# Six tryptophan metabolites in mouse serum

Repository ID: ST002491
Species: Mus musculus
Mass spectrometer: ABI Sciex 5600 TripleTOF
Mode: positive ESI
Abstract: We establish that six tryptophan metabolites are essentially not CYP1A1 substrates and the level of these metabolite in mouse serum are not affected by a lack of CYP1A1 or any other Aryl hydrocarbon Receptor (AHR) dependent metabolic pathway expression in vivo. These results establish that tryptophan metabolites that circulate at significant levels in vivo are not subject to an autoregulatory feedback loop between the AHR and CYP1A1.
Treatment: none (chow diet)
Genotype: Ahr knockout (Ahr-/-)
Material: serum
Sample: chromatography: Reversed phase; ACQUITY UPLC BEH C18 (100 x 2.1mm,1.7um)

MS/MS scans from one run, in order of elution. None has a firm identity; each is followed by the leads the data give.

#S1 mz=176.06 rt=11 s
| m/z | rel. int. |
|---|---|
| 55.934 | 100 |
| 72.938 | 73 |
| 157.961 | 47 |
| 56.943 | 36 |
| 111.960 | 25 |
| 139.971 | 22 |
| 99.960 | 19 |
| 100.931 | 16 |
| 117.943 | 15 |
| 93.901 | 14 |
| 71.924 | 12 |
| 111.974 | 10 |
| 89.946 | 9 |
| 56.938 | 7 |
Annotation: Likely inorganic or metal-containing ion. Confidence 0.80.

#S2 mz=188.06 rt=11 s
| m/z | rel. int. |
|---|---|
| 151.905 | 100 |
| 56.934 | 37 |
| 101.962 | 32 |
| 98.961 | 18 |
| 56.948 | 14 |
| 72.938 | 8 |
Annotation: Likely inorganic or metal-containing ion. This scan alone may not settle the call. Confidence 0.78.

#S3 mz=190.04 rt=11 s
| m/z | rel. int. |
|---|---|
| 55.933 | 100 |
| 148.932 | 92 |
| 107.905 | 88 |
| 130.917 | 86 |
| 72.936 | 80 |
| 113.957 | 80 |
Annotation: Likely inorganic or metal-containing ion. Confidence 0.80.

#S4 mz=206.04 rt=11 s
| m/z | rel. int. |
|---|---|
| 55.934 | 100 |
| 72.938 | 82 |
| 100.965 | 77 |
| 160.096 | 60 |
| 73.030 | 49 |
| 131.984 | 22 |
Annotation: Likely inorganic or metal-containing ion. This scan alone may not settle the call. Confidence 0.78.

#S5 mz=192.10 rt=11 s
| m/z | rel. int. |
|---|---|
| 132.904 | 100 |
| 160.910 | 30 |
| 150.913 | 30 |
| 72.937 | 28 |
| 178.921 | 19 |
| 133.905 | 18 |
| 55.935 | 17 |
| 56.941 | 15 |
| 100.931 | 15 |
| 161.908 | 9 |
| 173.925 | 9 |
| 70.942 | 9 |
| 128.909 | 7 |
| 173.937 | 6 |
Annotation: Likely inorganic or metal-containing ion. Confidence 0.80.

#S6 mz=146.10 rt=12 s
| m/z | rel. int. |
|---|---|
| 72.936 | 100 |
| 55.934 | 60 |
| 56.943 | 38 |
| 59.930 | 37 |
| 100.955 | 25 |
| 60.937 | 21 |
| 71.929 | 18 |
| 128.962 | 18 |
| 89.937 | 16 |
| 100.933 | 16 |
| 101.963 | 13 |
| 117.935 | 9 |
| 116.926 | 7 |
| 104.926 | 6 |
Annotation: Likely inorganic or metal-containing ion. Confidence 0.80.

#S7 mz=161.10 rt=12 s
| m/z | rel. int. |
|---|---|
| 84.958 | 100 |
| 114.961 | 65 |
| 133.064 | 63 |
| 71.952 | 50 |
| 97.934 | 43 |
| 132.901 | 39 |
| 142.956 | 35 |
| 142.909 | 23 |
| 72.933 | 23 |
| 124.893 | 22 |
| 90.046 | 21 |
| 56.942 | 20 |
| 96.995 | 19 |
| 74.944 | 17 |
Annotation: Likely inorganic or metal-containing ion. This scan alone may not settle the call. Confidence 0.78.

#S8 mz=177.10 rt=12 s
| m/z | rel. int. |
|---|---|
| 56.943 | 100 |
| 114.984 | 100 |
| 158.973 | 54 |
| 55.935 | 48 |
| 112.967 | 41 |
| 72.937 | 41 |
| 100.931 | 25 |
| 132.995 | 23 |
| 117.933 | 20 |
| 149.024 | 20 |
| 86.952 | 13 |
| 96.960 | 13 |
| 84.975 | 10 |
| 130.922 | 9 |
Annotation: Likely inorganic or metal-containing ion. Confidence 0.80.

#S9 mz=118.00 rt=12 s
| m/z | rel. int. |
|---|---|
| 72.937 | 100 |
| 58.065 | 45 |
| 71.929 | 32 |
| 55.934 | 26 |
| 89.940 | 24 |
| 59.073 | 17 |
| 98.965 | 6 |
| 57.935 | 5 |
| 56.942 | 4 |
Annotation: Likely inorganic or metal-containing ion. Confidence 0.80.

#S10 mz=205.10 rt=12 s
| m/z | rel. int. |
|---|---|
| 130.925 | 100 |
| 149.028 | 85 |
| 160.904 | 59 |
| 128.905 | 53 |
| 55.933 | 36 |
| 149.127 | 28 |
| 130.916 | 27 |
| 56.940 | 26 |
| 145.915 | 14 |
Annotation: Likely inorganic or metal-containing ion. This scan alone may not settle the call. Confidence 0.78.

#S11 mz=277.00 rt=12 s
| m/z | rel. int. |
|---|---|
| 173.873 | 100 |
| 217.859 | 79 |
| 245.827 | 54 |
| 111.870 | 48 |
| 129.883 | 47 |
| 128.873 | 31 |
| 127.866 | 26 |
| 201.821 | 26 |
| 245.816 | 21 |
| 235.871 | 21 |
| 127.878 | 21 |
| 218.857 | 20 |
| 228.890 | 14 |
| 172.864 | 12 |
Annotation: Likely inorganic or metal-containing ion. This scan alone may not settle the call. Confidence 0.78.

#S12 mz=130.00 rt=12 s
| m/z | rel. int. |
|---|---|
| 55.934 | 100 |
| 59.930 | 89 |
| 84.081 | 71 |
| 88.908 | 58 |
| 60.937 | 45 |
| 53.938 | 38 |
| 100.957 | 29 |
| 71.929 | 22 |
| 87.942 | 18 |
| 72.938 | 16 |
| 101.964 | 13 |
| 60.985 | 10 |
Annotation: Likely inorganic or metal-containing ion. Confidence 0.80.

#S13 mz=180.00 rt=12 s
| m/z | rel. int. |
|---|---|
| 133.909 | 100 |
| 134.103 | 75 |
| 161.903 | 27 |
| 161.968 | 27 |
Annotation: Likely inorganic or metal-containing ion. This scan alone may not settle the call. Confidence 0.78.

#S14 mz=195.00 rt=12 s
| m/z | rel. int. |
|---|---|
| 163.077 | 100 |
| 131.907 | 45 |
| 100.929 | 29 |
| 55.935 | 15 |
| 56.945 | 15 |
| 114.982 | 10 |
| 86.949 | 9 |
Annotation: Likely inorganic or metal-containing ion. This scan alone may not settle the call. Confidence 0.78.

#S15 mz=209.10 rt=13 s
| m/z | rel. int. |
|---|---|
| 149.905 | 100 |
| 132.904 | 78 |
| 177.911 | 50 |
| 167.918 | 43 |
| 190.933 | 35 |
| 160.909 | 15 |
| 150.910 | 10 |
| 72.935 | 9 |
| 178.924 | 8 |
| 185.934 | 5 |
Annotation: Likely inorganic or metal-containing ion. Confidence 0.80.
